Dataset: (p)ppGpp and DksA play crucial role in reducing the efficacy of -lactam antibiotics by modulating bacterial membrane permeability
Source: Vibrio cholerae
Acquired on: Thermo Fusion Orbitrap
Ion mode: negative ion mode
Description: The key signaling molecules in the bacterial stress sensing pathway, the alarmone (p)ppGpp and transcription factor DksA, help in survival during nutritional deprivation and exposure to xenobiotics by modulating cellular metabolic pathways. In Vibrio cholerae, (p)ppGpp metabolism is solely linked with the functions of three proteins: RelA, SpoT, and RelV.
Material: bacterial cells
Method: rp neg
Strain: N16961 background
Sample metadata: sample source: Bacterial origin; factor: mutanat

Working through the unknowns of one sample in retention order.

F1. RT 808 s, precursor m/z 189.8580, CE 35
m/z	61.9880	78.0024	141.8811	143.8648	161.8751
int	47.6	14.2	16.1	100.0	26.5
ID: Reads as inorganic or metal-containing ion. A better scan would help confirm this.

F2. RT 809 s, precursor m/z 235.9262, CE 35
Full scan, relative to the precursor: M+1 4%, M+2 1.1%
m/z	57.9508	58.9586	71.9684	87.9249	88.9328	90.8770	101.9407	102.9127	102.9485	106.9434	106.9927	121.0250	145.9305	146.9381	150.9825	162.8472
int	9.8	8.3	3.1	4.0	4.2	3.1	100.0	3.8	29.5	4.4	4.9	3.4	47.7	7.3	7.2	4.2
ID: Reads as inorganic or metal-containing ion.

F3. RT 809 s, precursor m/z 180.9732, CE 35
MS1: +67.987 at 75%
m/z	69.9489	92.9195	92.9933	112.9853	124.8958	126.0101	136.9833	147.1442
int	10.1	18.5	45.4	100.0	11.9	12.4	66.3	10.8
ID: Reads as inorganic or metal-containing ion.

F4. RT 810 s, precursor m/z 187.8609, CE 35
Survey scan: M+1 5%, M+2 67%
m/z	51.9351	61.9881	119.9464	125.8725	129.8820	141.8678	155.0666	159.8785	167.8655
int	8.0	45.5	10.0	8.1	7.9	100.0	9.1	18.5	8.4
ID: Reads as inorganic or metal-containing ion.

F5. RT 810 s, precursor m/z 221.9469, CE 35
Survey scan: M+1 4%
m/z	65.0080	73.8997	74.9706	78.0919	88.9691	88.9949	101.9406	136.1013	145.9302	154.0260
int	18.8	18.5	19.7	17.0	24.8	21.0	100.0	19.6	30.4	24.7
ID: Reads as inorganic or metal-containing ion. A better scan would help confirm this.

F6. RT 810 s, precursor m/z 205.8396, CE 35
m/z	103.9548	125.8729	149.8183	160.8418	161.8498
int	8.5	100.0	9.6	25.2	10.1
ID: Reads as inorganic or metal-containing ion.

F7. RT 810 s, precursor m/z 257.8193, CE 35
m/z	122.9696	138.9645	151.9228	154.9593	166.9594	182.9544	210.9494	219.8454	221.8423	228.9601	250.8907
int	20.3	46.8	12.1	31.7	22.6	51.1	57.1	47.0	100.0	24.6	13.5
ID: Reads as inorganic or metal-containing ion.

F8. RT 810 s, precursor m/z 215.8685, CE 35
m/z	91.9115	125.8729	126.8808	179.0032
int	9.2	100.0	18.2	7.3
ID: Reads as inorganic or metal-containing ion.

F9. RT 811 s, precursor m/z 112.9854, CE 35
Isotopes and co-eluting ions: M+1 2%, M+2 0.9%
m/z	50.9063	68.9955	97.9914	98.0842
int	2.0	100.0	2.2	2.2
ion	-	CF3- (loss of CO2)	-	-
ID: [M-H]- of C2HF3O2; best candidate, uncertain: Trifluoroacetic acid, O=C(O)C(F)(F)F.
Chance of each structure for C2HF3O2 [M-H]-: 60% Trifluoroacetic acid, O=C(O)C(F)(F)F; 40% none of these

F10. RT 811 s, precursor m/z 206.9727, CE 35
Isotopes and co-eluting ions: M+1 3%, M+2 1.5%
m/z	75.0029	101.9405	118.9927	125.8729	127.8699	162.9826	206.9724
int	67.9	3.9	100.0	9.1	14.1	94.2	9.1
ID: Reads as inorganic or metal-containing ion.

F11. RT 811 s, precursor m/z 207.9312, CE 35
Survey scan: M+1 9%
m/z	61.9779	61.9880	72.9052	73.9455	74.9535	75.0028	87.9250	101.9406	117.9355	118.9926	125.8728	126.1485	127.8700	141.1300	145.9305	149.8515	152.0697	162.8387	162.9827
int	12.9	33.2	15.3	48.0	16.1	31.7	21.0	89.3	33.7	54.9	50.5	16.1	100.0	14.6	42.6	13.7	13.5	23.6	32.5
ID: Reads as inorganic or metal-containing ion.

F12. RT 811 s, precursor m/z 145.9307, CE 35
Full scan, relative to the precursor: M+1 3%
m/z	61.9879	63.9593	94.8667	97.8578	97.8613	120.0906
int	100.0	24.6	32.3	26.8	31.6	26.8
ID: Reads as inorganic or metal-containing ion.

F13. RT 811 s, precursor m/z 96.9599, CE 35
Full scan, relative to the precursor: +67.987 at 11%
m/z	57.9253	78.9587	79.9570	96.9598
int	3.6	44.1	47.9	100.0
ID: Reads as inorganic or metal-containing ion. A better scan would help confirm this.

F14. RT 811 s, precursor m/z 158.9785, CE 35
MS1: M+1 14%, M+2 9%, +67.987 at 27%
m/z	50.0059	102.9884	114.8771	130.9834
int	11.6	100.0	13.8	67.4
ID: Reads as magnesium adduct ion (MgC3H3O6-). A better scan would help confirm this.

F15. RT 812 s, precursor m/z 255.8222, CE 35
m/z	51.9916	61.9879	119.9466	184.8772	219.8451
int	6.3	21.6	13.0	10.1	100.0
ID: Reads as inorganic or metal-containing ion. A better scan would help confirm this.

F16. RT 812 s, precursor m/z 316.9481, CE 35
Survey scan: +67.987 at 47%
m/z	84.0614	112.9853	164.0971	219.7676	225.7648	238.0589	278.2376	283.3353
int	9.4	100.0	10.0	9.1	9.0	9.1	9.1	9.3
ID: Reads as inorganic or metal-containing ion. A better scan would help confirm this.
